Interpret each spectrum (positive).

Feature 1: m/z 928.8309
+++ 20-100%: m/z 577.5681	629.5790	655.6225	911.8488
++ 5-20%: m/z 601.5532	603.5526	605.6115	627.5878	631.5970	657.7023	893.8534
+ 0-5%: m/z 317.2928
Tentative composition C59H110NO6+. Retention 28.1 min.

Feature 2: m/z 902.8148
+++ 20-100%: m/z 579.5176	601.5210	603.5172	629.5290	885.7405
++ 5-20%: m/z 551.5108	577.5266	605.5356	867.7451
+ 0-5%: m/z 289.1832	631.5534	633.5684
Composition C57H108NO6+; not identified further. Retention 28.2 min.

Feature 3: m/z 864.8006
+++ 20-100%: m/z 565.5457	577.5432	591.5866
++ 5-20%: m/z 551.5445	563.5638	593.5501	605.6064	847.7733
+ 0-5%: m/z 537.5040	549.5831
Composition C54H106NO6+; not identified further. This scan alone may not settle the call. Retention 28.1 min.

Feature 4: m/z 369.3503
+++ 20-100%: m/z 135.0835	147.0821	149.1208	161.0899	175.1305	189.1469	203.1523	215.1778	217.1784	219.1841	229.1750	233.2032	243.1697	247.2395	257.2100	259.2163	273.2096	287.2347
Composition C27H45+; not identified further. This scan alone may not settle the call. Some main peaks are unassigned, so the spectrum may be mixed. Retention 28.3 min.

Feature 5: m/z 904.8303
+++ 20-100%: m/z 577.5714	603.6234	605.5747	631.5999 [C42H79O3+]
++ 5-20%: m/z 887.8179
+ 0-5%: m/z 549.5208	633.6110
Tentative composition C57H110NO6+. Class: Glycerolipids. This scan alone may not settle the call. Retention 28.3 min.

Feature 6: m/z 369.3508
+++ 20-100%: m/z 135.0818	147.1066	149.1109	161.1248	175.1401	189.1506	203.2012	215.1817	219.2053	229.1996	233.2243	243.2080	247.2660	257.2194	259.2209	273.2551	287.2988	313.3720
Tentative composition C27H45+. This scan alone may not settle the call. Some main peaks are unassigned, so the spectrum may be mixed. Retention 28.1 min.

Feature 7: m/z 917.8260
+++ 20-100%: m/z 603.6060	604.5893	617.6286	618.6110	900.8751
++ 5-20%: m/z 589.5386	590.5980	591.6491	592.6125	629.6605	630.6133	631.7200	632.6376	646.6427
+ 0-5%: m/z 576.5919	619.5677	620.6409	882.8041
Tentative composition C57H109N2O6+. This ion alone may not settle the call. Retention 28.1 min.

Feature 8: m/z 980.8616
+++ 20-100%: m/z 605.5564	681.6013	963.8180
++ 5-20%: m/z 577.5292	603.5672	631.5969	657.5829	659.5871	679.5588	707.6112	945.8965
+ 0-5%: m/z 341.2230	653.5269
Composition C63H114NO6+; not identified further. Retention 28.3 min.

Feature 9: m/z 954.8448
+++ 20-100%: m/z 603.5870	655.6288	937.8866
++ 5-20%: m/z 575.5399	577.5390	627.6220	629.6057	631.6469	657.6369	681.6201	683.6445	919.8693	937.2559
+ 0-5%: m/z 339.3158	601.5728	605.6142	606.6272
Tentative composition C61H112NO6+. Some main peaks are unassigned, so the spectrum may be mixed. Retention 28.1 min.

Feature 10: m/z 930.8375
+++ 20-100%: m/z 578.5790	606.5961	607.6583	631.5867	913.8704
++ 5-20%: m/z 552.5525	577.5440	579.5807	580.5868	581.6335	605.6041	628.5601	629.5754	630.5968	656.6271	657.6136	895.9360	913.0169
Composition C59H110NO6+; not identified further. What was isolated is the M+2 isotope of that ion. Retention 28.2 min.

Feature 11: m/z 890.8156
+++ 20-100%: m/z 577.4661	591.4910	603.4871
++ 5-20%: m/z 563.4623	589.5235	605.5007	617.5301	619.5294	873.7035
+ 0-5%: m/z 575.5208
Composition C56H108NO6+; not identified further. This scan alone may not settle the call. Retention 28.1 min.

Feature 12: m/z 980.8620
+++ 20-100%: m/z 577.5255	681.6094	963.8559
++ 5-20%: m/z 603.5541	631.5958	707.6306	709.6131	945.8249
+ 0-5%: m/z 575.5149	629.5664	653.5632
Composition C63H114NO6+; not identified further. Retention 28.1 min.

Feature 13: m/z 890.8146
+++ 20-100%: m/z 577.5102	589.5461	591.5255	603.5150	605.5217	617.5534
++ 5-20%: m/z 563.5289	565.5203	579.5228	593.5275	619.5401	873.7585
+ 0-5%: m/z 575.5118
Composition C56H108NO6+; not identified further. Retention 28.3 min.

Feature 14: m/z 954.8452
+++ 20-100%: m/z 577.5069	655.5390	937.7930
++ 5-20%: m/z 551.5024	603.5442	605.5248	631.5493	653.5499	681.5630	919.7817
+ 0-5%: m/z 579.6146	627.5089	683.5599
Tentative composition C61H112NO6+. Some main peaks are unassigned, so the spectrum may be mixed. Retention 28.2 min.

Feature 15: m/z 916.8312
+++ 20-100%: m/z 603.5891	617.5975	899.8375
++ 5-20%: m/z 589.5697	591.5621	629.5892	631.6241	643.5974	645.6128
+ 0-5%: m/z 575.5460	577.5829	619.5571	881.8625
Tentative composition C58H110NO6+. Retention 28.2 min.

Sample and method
Organism or sample type: Homo sapiens
Mass spectrometer: LTQ Orbitrap Velos
Treatment: mock infection
Strain: Huh7 cell line
Time: 24 h post infection
Method: positive ion mode lipidomics, LC-MS/MS
Material: cultured cells (lipid extract)
Data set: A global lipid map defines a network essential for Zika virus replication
